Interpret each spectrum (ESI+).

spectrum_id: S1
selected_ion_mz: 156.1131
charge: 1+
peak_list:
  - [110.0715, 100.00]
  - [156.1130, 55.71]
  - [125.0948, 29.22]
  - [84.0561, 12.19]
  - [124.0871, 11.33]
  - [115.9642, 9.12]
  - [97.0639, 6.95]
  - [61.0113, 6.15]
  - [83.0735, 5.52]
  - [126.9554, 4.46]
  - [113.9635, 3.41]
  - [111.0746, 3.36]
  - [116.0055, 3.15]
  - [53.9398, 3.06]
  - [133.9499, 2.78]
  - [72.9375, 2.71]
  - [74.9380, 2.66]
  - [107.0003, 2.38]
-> No annotation. Observed at 1.3 min.

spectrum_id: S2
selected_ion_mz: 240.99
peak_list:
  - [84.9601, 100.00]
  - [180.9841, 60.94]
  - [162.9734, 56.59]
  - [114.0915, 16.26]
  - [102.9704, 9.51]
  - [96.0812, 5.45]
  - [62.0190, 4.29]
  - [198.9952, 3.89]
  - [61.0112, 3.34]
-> Reads as inorganic or metal-containing ion. A better scan would help confirm this. Observed at 1.2 min.

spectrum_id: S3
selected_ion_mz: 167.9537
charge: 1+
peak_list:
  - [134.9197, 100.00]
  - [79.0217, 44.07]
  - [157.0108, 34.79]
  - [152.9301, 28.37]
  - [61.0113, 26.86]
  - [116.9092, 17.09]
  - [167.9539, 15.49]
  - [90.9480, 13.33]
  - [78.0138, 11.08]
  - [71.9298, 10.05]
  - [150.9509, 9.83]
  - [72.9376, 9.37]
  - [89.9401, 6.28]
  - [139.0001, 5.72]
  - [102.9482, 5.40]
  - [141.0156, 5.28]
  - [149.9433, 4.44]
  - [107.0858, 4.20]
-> Probably not a sample metabolite as such: iron adduct ion, FeC2H8O3S+. Observed at 1.3 min.

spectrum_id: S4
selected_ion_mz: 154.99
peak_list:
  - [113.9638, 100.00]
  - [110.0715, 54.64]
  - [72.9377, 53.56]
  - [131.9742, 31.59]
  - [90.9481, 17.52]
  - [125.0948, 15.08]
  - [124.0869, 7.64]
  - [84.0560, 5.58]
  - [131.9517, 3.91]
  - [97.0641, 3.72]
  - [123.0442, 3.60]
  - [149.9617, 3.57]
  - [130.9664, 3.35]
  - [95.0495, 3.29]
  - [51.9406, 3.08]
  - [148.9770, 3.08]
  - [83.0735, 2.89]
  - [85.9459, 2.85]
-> Reads as inorganic or metal-containing ion. Observed at 1.3 min.

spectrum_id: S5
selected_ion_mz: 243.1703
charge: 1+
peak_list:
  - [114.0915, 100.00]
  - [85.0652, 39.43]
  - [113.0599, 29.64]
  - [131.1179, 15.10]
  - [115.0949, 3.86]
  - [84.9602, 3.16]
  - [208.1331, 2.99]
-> No annotation. Observed at 1.2 min.

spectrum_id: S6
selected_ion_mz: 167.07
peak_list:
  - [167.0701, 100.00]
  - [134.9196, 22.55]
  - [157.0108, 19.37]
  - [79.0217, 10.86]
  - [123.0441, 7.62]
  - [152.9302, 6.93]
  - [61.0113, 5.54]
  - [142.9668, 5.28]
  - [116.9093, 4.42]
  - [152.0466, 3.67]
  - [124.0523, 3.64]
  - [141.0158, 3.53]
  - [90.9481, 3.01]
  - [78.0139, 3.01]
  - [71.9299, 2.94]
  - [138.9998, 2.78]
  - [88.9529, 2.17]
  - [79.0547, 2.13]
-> Small ions: 79.0547 C6H7+. Observed at 1.3 min.

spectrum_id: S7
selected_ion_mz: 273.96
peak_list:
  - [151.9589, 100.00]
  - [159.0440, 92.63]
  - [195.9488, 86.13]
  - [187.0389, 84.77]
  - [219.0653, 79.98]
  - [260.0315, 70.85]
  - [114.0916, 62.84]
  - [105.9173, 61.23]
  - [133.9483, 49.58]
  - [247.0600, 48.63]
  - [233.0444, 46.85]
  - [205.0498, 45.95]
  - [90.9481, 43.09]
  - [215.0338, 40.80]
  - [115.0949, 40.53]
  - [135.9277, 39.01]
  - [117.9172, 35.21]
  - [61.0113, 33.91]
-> Reads as inorganic or metal-containing ion. A better scan would help confirm this. Observed at 1.2 min.

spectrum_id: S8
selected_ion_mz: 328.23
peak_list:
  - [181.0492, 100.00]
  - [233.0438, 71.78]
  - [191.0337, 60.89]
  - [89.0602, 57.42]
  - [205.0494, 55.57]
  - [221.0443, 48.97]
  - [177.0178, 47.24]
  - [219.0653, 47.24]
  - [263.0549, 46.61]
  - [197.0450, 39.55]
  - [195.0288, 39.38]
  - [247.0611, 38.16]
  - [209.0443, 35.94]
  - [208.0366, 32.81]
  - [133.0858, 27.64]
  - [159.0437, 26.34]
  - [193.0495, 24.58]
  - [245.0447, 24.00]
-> Small ions: 89.0602 C4H9O2+. Often a marker: 89.0602 (polyethylene glycol unit); isomers are possible. Observed at 1.2 min.

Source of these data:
Organism: Euphorbiaceae
MS platform: Q-Exactive Plus
Preparation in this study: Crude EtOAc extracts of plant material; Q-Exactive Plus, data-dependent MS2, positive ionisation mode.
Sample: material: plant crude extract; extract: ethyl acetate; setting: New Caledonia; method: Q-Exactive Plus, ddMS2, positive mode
Study: New Caledonian Euphorbiaceae part1
